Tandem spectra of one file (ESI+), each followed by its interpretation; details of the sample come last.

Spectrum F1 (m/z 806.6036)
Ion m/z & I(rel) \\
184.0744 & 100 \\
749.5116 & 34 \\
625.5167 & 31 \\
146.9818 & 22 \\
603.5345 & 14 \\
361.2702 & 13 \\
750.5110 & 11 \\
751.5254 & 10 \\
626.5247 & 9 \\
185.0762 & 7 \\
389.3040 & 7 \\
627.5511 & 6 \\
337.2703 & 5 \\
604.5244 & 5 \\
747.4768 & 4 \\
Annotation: Best ion formula, uncertain: C47H85NO7P+. A better scan would help confirm this. (p = 0.72). It comes off at 614 s.

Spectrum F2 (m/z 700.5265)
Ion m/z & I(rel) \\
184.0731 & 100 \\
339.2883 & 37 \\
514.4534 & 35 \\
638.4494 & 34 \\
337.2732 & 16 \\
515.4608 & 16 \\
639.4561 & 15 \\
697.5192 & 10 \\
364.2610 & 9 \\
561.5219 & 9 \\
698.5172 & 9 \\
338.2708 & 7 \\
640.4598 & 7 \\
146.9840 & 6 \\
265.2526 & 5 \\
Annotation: Assigned ions: 364.2610 C18H39NO4P+, 339.2883 C21H39O3+, 337.2732 C21H37O3+. Best ion formula, uncertain: C39H75NO7P+. It comes off at 616 s.

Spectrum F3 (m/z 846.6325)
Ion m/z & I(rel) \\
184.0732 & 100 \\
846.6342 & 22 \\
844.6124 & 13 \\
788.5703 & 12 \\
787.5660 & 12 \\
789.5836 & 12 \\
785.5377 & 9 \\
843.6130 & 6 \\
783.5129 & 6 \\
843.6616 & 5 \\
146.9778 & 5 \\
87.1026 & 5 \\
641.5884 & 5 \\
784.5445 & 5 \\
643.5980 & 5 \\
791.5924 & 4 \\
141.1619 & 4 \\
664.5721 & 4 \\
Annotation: Mass differences fit C3H9N to 787.5660. Peaks explained: 791.5924 C47H84O7P+, 789.5836 C47H82O7P+, 787.5660 C47H80O7P+, 641.5884 C43H77O3+. A weak lead: PC O-42:7, C50H88NO7P, [M+H]+. (p = 0.58). It comes off at 618 s.

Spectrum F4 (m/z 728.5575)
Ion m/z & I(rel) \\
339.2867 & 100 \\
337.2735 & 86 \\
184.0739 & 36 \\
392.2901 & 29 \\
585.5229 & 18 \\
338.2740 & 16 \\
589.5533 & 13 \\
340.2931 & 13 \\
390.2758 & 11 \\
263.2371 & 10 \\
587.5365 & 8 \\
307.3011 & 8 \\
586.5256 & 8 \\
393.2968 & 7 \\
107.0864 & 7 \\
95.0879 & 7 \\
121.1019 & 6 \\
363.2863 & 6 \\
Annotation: Peaks explained: 585.5229 C39H69O3+, 392.2901 C20H43NO4P+, 337.2735 C21H37O3+. The ion is C41H79NO7P+. Likely class: Glycerophospholipids. (p = 1.00). It comes off at 621 s.

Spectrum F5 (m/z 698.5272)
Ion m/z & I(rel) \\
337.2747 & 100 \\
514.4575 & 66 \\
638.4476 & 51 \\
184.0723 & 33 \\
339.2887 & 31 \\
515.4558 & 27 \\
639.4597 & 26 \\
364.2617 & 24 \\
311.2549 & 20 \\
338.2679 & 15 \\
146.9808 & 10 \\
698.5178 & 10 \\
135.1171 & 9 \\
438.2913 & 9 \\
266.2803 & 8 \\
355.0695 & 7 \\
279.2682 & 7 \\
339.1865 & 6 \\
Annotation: Mass differences fit C3H9N to 639.4597. Small ions: 135.1171 C10H15+. It comes off at 623 s.

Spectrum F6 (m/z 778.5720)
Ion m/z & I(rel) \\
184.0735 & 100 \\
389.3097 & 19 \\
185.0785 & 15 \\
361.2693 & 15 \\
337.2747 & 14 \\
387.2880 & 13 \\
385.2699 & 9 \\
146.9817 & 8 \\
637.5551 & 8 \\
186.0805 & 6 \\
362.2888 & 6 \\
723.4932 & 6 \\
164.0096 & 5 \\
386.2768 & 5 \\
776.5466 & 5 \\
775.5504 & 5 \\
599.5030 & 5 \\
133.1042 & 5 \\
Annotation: Best ion formula, uncertain: C45H81NO7P+. Likely class: Glycerophospholipids. A better scan would help confirm this. (p = 0.81). It comes off at 626 s.

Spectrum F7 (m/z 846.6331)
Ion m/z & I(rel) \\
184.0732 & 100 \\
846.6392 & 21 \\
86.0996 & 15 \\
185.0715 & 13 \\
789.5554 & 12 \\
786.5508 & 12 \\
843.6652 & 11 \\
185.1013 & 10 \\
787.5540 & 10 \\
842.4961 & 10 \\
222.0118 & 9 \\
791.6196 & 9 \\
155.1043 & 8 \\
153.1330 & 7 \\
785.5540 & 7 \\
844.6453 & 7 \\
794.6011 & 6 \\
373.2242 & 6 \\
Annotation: C50H89NO7P+; most likely C50H88NO7P as [M+H]+. No structure assigned. (p = 0.74). It comes off at 628 s.

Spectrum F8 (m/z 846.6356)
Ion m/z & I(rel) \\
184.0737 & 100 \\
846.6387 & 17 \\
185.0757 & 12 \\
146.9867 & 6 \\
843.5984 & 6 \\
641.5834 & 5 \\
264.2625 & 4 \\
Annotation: A weak lead: PC O-42:7, C50H88NO7P, [M+H]+. A better scan would help confirm this. (p = 0.69). It comes off at 633 s.

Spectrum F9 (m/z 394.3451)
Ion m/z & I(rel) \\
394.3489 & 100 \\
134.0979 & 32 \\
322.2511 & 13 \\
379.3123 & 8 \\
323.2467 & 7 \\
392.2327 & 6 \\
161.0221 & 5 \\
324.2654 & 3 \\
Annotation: The ion is C28H44N+. A better scan would help confirm this. It comes off at 637 s.

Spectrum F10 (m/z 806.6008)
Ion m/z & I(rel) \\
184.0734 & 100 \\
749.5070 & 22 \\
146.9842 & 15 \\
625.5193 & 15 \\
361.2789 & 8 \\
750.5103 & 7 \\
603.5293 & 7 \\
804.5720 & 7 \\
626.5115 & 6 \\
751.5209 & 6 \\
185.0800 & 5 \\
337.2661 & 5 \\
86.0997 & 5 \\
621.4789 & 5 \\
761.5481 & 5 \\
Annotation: Best ion formula, uncertain: C47H85NO7P+. A better scan would help confirm this. (p = 0.67). It comes off at 640 s.

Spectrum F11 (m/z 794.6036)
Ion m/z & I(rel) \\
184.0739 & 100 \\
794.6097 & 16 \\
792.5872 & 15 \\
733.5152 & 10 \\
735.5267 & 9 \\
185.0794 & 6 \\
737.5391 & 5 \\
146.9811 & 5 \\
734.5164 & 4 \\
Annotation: Best ion formula, uncertain: C46H85NO7P+. (p = 0.63). It comes off at 642 s.

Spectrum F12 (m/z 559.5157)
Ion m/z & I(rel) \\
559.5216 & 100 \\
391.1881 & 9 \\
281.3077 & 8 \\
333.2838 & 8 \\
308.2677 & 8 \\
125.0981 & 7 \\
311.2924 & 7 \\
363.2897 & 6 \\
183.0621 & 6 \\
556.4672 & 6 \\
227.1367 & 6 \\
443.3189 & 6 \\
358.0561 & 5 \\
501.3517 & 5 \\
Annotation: Best ion formula, uncertain: C34H68N2NaO2+. This ion alone may not settle the call. It comes off at 642 s.

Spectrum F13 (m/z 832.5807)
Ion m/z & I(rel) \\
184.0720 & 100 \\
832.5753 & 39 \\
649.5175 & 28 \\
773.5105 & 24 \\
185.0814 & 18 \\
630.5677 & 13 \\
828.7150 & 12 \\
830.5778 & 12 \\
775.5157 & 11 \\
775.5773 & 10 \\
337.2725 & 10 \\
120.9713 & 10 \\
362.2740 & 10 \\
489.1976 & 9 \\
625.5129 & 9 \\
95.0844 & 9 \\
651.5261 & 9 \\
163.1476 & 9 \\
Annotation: Mass differences fit C3H9N to 773.5105. Fragment formulas: 773.5105 C45H74O8P+, 337.2725 C21H37O3+, 185.0814 C9H13O4+, 163.1476 C12H19+. C48H83NO8P+; most likely C48H82NO8P as [M+H]+. No structure assigned. (p = 0.74). It comes off at 644 s.

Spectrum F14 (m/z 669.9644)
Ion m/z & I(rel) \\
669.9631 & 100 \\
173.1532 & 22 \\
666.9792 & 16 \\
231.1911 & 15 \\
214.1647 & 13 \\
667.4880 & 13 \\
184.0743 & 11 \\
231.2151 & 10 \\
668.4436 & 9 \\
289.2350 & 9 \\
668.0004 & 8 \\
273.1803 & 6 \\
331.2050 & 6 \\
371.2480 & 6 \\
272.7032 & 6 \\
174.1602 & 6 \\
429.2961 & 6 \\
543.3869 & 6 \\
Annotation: Small ions: 174.1602 C8H20N3O+. It comes off at 644 s.

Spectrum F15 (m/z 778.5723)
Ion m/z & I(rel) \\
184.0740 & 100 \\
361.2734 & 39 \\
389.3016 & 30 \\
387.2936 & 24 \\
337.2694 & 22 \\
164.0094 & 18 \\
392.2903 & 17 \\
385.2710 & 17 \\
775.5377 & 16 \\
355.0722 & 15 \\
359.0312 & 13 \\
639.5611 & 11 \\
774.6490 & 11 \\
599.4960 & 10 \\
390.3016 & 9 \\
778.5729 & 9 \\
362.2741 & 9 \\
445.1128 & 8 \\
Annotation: Fragment formulas: 392.2903 C20H43NO4P+, 385.2710 C18H42O6P+, 361.2734 C23H37O3+. Best ion formula, uncertain: C45H81NO7P+. It comes off at 645 s.

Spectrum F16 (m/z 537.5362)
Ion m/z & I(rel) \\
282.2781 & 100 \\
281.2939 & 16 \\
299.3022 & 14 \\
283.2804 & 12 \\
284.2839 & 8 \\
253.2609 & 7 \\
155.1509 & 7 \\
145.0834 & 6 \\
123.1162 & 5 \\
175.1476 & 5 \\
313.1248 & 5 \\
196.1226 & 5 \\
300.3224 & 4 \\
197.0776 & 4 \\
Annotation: Fragment formulas: 282.2781 C18H36NO+, 281.2939 C18H37N2+, 123.1162 C9H15+. [M+H]+ of C34H68N2O2; a weak lead is N-[2-(hexadecanoylamino)ethyl]hexadecanamide, CCCCCCCCCCCCCCCC(=O)NCCNC(=O)CCCCCCCCCCCCCCC or something close to it. Likely class: Fatty Acyls. (p = 0.65). It comes off at 645 s.
Ranked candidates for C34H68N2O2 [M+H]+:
N-[2-(hexadecanoylamino)ethyl]hexadecanamide, CCCCCCCCCCCCCCCC(=O)NCCNC(=O)CCCCCCCCCCCCCCC (0.65)
other (0.35)

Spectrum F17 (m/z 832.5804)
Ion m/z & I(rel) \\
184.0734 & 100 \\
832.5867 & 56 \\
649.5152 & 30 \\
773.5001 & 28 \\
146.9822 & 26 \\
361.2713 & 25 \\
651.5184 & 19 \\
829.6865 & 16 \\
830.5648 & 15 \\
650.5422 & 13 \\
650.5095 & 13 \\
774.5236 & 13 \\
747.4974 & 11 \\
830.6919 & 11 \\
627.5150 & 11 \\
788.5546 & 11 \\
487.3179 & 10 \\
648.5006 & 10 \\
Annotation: Main product ions: 788.5546 C46H79NO7P+, 747.4974 C43H72O8P+. C48H83NO8P+; most likely C48H82NO8P as [M+H]+. No structure assigned. Likely class: Glycerophospholipids. (p = 0.74). It comes off at 645 s.

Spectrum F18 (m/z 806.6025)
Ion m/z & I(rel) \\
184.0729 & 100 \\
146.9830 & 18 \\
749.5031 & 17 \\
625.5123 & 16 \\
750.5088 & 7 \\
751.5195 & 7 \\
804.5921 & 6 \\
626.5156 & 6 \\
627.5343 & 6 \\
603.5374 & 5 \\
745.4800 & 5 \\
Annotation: Best ion formula, uncertain: C47H85NO7P+. It comes off at 648 s.

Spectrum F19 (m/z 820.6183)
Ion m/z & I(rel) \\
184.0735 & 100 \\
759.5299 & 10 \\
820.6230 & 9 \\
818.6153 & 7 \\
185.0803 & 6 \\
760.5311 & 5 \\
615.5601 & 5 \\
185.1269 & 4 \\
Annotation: C48H87NO7P+; most likely C48H86NO7P as [M+H]+. No structure assigned. Likely class: Glycerophospholipids. A better scan would help confirm this. (p = 0.90). It comes off at 649 s.

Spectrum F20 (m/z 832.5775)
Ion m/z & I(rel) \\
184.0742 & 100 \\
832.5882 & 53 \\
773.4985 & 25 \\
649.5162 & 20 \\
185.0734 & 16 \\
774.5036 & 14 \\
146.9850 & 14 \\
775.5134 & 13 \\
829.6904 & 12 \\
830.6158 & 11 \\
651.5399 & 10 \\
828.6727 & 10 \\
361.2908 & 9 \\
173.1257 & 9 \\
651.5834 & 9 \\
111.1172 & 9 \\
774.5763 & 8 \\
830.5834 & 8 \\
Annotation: Probably PC 40:7, C48H82NO8P, as [M+H]+. A better scan would help confirm this. (p = 0.83). It comes off at 652 s.

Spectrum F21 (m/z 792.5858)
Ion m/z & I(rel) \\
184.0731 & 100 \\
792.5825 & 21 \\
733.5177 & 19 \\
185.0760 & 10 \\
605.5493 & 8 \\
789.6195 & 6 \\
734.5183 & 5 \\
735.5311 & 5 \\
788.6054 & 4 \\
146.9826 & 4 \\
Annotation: Mass differences fit C3H9N to 733.5177. A weak lead: PC O-38:6, C46H82NO7P, [M+H]+. A better scan would help confirm this. (p = 0.61). It comes off at 653 s.

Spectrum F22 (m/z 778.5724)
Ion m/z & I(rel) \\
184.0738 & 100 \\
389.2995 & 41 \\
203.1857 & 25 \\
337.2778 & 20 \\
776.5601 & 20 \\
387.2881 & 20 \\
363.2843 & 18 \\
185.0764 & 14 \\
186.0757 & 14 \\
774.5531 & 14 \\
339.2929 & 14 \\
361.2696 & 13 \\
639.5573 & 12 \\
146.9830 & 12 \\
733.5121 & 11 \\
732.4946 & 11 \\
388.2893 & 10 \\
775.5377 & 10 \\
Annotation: Peaks explained: 733.5121 C43H74O7P+, 387.2881 C25H39O3+. Best ion formula, uncertain: C45H81NO7P+. Likely class: Glycerophospholipids. (p = 0.74). It comes off at 653 s.

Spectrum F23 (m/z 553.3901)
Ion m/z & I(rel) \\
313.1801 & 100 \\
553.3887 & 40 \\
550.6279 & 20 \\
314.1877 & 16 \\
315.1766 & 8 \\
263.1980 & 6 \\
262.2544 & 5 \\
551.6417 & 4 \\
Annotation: Peaks explained: 313.1801 C15H30NaO3S+, 263.1980 C15H28NaO2+. Best ion formula, uncertain: C30H58NaO5S+. (p = 0.71). It comes off at 656 s.
Ranked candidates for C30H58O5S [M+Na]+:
Didodecyl 3,3'-sulphinylbispropionate, CCCCCCCCCCCCOC(=O)CC[S+]([O-])CCC(=O)OCCCCCCCCCCCC (0.37)
other (0.63)

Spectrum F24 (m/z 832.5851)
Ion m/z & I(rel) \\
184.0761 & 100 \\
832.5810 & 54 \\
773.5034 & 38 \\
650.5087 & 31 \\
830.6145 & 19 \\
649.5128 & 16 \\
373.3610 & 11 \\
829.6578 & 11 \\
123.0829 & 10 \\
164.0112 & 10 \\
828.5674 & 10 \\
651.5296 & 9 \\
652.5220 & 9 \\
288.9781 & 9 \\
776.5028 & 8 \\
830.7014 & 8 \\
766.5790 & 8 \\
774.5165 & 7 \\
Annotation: Main product ions: 766.5790 C44H81NO7P+, 164.0112 C4H7NO4P+. C48H83NO8P+; most likely C48H82NO8P as [M+H]+. No structure assigned. Likely class: Glycerophospholipids. (p = 0.74). It comes off at 657 s.

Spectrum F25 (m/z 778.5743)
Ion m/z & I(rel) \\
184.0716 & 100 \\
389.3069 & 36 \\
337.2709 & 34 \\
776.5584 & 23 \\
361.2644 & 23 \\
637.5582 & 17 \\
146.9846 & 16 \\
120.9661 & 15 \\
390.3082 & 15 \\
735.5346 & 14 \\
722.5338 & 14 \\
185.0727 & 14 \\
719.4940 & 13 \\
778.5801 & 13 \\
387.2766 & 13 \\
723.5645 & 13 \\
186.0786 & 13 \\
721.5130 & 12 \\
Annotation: Mass differences fit C2H8NO4P to 637.5582. The ion is C45H81NO7P+. A better scan would help confirm this. It comes off at 658 s.

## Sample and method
Species: Homo sapiens
Instrument: maXis
Sample: clinical group: cystic fibrosis; method: Bruker maXis Impact II, C18 reversed-phase LC-MS/MS; material: sputum; extract: ethyl acetate and methanol
Title: Longitudinal CF Sputum Samples
